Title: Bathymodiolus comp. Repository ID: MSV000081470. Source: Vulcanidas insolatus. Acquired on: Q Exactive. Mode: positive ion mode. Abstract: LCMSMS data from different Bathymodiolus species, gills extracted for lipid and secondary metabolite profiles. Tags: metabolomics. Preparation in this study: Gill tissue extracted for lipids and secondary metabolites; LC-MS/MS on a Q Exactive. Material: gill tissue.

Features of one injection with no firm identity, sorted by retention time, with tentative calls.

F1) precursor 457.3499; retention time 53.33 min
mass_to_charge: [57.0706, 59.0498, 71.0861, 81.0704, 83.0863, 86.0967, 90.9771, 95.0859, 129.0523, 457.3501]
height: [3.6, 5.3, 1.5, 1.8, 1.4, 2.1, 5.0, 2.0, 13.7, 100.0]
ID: Small ions: 95.0859 C7H11+, 86.0967 C5H12N+, 83.0863 C6H11+, 81.0704 C6H9+, 71.0861 C5H11+, 59.0498 C3H7O+, 57.0706 C4H9+. No confident formula. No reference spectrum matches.

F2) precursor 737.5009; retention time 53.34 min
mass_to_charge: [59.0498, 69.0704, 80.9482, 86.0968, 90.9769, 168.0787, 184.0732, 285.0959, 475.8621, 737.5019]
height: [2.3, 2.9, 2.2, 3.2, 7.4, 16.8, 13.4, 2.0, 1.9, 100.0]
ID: Small ions: 86.0968 C5H12N+, 69.0704 C5H9+, 59.0498 C3H7O+. No confident formula. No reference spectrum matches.

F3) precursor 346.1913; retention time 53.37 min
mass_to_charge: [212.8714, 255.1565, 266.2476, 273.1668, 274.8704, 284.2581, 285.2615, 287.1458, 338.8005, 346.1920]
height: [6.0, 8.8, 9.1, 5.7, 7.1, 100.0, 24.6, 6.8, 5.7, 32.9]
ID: No confident formula. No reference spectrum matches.

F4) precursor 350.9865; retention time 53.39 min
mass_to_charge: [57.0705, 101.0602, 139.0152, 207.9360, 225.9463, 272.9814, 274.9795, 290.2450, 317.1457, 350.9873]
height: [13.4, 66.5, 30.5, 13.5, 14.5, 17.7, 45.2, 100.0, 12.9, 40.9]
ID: Small ions: 101.0602 C5H9O2+, 57.0705 C4H9+. No confident formula. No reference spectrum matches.

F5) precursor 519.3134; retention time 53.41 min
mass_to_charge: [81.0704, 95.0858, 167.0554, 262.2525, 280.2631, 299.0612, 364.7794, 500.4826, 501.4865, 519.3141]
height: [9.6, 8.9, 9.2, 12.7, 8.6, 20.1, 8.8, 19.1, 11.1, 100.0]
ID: Likely siloxane background ion. This scan alone may not settle the call.

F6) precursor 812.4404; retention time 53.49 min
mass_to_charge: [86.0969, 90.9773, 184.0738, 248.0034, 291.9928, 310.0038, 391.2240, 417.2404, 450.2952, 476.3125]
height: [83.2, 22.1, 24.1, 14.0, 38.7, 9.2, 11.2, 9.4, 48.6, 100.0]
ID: Small ions: 86.0969 C5H12N+. No confident formula. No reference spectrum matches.

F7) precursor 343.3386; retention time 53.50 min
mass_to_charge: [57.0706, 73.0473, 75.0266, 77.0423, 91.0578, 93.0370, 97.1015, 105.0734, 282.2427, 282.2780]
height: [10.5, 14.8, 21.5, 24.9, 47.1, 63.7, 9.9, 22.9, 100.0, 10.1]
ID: Small ions: 97.1015 C7H13+. No confident formula. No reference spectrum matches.

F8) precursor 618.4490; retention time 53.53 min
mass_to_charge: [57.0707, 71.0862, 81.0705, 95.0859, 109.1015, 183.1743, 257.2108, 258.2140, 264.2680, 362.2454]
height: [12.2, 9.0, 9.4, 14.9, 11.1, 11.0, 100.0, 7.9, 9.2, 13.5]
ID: Ion formula C33H65NO7P+; adduct and structure open.

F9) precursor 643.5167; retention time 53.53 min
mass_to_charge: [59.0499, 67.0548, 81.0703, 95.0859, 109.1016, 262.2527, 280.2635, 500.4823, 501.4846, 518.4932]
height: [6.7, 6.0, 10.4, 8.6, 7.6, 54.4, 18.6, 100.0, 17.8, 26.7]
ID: Ion formula C36H72N2O5P+; adduct and structure open.

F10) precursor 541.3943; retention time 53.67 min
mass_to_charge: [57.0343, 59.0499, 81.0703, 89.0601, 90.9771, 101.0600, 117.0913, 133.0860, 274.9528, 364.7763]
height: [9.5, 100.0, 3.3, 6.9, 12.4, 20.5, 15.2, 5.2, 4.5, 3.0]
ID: [M+H]+ of C27H56O10; best candidate, uncertain: PPG (9), CC(O)COC(C)COC(C)COC(C)COC(C)COC(C)COC(C)COC(C)COC(C)CO. Likely class: Organooxygen compounds.
Structure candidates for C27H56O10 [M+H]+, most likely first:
0.62 PPG (9), CC(O)COC(C)COC(C)COC(C)COC(C)COC(C)COC(C)COC(C)COC(C)CO
0.38 not listed
Peaks:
57.0343 = C3H5O+
59.0499 = C3H7O+
89.0601 = C4H9O2+
101.0600 = C5H9O2+
117.0913 = C6H13O2+
133.0860 = C6H13O3+

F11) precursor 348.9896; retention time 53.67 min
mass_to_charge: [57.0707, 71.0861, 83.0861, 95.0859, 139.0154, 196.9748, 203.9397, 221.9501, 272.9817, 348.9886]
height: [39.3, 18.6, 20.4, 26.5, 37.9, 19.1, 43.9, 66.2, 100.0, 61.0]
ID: Small ions: 95.0859 C7H11+, 83.0861 C6H11+, 71.0861 C5H11+. No confident formula. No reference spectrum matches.

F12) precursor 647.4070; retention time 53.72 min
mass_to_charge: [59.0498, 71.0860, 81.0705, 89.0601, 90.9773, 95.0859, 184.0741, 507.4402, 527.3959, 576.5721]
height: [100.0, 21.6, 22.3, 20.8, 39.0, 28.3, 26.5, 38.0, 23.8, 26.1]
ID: Small ions: 95.0859 C7H11+, 89.0601 C4H9O2+, 81.0705 C6H9+, 71.0860 C5H11+, 59.0498 C3H7O+. Often a marker: 89.0601 (polyethylene glycol unit); isomers are possible. No confident formula. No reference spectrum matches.

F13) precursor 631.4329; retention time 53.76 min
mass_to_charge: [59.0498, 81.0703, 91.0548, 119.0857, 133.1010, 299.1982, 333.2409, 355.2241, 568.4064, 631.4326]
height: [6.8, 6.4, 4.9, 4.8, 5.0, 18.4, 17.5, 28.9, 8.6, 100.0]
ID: Small ions: 119.0857 C9H11+, 91.0548 C7H7+, 81.0703 C6H9+, 59.0498 C3H7O+. Often a marker: 91.0548 (benzyl or tropylium); isomers are possible. No confident formula. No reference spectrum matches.

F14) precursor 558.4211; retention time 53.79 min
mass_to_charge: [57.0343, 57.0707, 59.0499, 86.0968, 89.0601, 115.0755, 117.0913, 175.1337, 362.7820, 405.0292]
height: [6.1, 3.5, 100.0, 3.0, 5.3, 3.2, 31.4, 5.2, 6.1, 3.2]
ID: [M+NH4]+ of C27H56O10; best candidate, uncertain: PPG (9), CC(O)COC(C)COC(C)COC(C)COC(C)COC(C)COC(C)COC(C)COC(C)CO.
Structure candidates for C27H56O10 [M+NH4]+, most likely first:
0.57 PPG (9), CC(O)COC(C)COC(C)COC(C)COC(C)COC(C)COC(C)COC(C)COC(C)CO
0.43 not listed
Peaks:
57.0343 = C3H5O+
59.0499 = C3H7O+
89.0601 = C4H9O2+
117.0913 = C6H13O2+
175.1337 = C9H19O3+

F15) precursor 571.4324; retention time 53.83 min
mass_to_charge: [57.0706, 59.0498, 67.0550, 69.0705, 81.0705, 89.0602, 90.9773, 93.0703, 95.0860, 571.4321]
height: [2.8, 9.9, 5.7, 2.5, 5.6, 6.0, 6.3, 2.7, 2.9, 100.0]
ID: Small ions: 95.0860 C7H11+, 93.0703 C7H9+, 89.0602 C4H9O2+, 81.0705 C6H9+, 69.0705 C5H9+, 67.0550 C5H7+, 59.0498 C3H7O+. Often a marker: 89.0602 (polyethylene glycol unit); isomers are possible. No confident formula. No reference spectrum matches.

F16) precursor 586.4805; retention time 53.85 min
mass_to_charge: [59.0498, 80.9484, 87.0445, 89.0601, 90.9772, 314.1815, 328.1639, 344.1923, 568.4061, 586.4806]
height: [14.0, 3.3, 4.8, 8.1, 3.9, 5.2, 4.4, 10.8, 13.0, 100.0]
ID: Small ions: 89.0601 C4H9O2+, 87.0445 C4H7O2+, 59.0498 C3H7O+. Often a marker: 89.0601 (polyethylene glycol unit); isomers are possible. No confident formula. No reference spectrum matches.

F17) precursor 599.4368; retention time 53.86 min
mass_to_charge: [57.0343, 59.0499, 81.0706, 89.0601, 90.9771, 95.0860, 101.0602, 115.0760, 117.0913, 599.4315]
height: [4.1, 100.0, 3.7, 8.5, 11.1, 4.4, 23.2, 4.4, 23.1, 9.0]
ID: Tentatively CC(O)COC(C)COC(C)COC(C)COC(C)COCC(C)OCC(C)OCC(C)OCC(C)OCC(C)O or a related isomer (C30H62O11, [M+H]+). Likely class: Organooxygen compounds.
Structure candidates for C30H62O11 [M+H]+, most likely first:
0.30 PPG (10), CC(O)COC(C)COC(C)COC(C)COC(C)COC(C)COC(C)COC(C)COC(C)COC(C)CO
0.13 CC(O)COC(C)COC(C)COC(C)COC(C)COCC(C)OCC(C)OCC(C)OCC(C)OCC(C)O
0.57 not listed
Peaks:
57.0343 = C3H5O+
59.0499 = C3H7O+
89.0601 = C4H9O2+
95.0860 = C7H11+
101.0602 = C5H9O2+
115.0760 = C6H11O2+
117.0913 = C6H13O2+
599.4315 = precursor

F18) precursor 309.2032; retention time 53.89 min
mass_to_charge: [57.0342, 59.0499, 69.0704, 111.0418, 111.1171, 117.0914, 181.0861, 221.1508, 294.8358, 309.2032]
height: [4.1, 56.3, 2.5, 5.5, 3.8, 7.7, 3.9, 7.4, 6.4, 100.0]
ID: Tentatively 2,2,4-Trimethyl-1,3-pentadienol diisobutyrate, CC(C)C(=O)OCC(C)(C)C(OC(=O)C(C)C)C(C)C or a related isomer (C16H30O4, [M+Na]+).
Structure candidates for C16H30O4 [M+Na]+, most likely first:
0.30 2,2,4-Trimethyl-1,3-pentadienol diisobutyrate, CC(C)C(=O)OCC(C)(C)C(OC(=O)C(C)C)C(C)C
0.70 not listed
Peaks:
57.0342 = C3H5O+
59.0499 = C3H7O+
69.0704 = C5H9+
111.0418 = C4H8NaO2+
111.1171 = C8H15+
117.0914 = C6H13O2+
309.2032 = precursor

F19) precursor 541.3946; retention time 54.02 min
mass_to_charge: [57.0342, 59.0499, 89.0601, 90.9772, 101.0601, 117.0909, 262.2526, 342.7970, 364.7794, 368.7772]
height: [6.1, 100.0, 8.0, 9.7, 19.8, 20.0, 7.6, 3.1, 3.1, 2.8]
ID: [M+H]+ of C27H56O10; best candidate, uncertain: PPG (9), CC(O)COC(C)COC(C)COC(C)COC(C)COC(C)COC(C)COC(C)COC(C)CO. Likely class: Organooxygen compounds.
Structure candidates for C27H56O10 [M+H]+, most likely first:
0.62 PPG (9), CC(O)COC(C)COC(C)COC(C)COC(C)COC(C)COC(C)COC(C)COC(C)CO
0.38 not listed
Peaks:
57.0342 = C3H5O+
59.0499 = C3H7O+
89.0601 = C4H9O2+
101.0601 = C5H9O2+
117.0909 = C6H13O2+

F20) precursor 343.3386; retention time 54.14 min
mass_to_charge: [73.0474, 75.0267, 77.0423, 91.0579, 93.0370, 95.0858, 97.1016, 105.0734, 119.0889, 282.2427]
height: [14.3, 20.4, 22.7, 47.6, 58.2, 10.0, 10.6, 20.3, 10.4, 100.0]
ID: Small ions: 97.1016 C7H13+, 95.0858 C7H11+. No confident formula. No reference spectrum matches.

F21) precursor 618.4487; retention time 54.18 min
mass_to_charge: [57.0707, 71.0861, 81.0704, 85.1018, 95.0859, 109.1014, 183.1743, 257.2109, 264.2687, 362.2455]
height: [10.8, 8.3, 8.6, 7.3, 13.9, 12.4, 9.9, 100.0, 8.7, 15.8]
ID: Ion formula C33H65NO7P+; adduct and structure open.

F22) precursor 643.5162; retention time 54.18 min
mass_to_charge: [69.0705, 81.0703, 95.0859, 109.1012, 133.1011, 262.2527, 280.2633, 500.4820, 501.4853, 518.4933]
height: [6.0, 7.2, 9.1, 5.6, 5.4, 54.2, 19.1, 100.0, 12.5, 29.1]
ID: Ion formula C36H72N2O5P+; adduct and structure open.

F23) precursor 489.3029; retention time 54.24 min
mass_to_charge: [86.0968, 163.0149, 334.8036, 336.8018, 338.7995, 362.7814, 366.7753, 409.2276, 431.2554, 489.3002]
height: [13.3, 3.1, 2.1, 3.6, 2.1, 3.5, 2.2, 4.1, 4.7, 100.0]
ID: Small ions: 86.0968 C5H12N+. No confident formula. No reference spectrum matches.

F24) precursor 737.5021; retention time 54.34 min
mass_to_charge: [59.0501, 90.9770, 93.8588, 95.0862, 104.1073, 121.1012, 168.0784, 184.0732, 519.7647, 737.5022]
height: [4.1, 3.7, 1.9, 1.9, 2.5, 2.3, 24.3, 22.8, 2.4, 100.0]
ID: Small ions: 121.1012 C9H13+, 104.1073 C5H14NO+, 95.0862 C7H11+. No confident formula. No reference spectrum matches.

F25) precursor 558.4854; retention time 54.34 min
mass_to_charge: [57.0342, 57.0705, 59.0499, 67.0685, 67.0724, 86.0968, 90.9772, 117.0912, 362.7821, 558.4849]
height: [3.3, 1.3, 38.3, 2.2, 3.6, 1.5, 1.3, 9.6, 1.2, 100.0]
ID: Likely the lipid Cer 34:2;O2 (C34H65NO3, [M+Na]+). This ion alone may not settle the call.
Peaks:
57.0342 = C3H5O+
59.0499 = C3H7O+
86.0968 = C5H12N+
117.0912 = C6H13O2+
558.4849 = precursor

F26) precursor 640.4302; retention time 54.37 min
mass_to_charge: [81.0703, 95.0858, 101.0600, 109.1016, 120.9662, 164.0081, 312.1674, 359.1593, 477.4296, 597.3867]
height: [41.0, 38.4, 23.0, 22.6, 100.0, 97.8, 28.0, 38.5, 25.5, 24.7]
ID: Ion formula C33H64NNaO7P+; adduct and structure open. Likely class: Glycerophospholipids.
Peaks:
81.0703 = C6H9+
95.0858 = C7H11+
101.0600 = C5H9O2+
109.1016 = C8H13+
164.0081 = C2H8NNaO4P+
477.4296 = C29H58NaO3+

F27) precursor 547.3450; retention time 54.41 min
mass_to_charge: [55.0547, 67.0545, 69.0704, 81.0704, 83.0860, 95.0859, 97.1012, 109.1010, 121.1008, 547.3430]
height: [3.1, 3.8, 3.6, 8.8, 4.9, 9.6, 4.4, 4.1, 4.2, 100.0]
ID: Small ions: 109.1010 C8H13+, 97.1012 C7H13+, 95.0859 C7H11+, 83.0860 C6H11+, 81.0704 C6H9+, 69.0704 C5H9+, 67.0545 C5H7+, 55.0547 C4H7+. Ranked ion formulas (unconfirmed): C26H52NaO10+ (score 0.14, explains 63%). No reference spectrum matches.

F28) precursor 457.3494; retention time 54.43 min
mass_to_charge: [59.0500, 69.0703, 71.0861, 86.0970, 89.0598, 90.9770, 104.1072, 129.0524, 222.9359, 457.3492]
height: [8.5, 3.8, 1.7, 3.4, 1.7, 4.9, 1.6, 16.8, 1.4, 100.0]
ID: Small ions: 104.1072 C5H14NO+, 89.0598 C4H9O2+, 86.0970 C5H12N+, 71.0861 C5H11+, 69.0703 C5H9+. No confident formula. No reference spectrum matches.

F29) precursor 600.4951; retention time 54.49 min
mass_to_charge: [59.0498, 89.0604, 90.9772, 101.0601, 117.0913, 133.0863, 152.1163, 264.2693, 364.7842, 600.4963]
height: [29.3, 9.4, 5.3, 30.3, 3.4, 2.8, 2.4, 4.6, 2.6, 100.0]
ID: Small ions: 133.0863 C6H13O3+, 117.0913 C6H13O2+, 101.0601 C5H9O2+, 89.0604 C4H9O2+, 59.0498 C3H7O+. Often a marker: 89.0604 (polyethylene glycol unit); isomers are possible. No confident formula. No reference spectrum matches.

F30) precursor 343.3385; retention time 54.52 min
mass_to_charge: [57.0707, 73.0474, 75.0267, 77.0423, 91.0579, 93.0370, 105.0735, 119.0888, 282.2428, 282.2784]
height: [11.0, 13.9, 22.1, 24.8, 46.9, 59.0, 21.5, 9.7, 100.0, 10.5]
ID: No confident formula. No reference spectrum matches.

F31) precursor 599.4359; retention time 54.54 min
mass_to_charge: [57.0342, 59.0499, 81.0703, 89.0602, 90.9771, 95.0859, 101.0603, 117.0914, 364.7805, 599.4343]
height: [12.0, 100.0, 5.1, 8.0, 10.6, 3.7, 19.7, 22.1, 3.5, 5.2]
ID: Tentatively CC(O)COC(C)COC(C)COC(C)COC(C)COCC(C)OCC(C)OCC(C)OCC(C)OCC(C)O or a related isomer (C30H62O11, [M+H]+). Likely class: Organooxygen compounds.
Structure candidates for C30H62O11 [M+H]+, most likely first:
0.30 PPG (10), CC(O)COC(C)COC(C)COC(C)COC(C)COC(C)COC(C)COC(C)COC(C)COC(C)CO
0.13 CC(O)COC(C)COC(C)COC(C)COC(C)COCC(C)OCC(C)OCC(C)OCC(C)OCC(C)O
0.57 not listed
Peaks:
57.0342 = C3H5O+
59.0499 = C3H7O+
81.0703 = C6H9+
89.0602 = C4H9O2+
101.0603 = C5H9O2+
117.0914 = C6H13O2+
599.4343 = precursor

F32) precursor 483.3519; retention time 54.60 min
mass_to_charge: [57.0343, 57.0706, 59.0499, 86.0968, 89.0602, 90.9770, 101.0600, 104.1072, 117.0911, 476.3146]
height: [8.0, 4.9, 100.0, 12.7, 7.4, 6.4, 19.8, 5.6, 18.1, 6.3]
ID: Small ions: 117.0911 C6H13O2+, 104.1072 C5H14NO+, 101.0600 C5H9O2+, 89.0602 C4H9O2+, 86.0968 C5H12N+. No confident formula. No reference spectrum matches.

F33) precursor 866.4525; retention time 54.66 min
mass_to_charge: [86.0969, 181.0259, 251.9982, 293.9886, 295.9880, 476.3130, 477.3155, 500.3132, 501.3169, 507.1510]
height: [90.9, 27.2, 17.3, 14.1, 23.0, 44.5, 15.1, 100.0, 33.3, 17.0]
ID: Small ions: 86.0969 C5H12N+. No confident formula. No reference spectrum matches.

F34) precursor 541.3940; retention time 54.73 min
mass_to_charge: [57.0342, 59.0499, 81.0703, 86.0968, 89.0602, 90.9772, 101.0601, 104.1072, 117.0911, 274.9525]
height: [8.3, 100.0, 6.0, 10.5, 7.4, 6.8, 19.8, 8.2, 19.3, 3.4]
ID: Small ions: 117.0911 C6H13O2+, 104.1072 C5H14NO+, 101.0601 C5H9O2+, 89.0602 C4H9O2+, 86.0968 C5H12N+, 81.0703 C6H9+, 57.0342 C3H5O+. No confident formula. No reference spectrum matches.
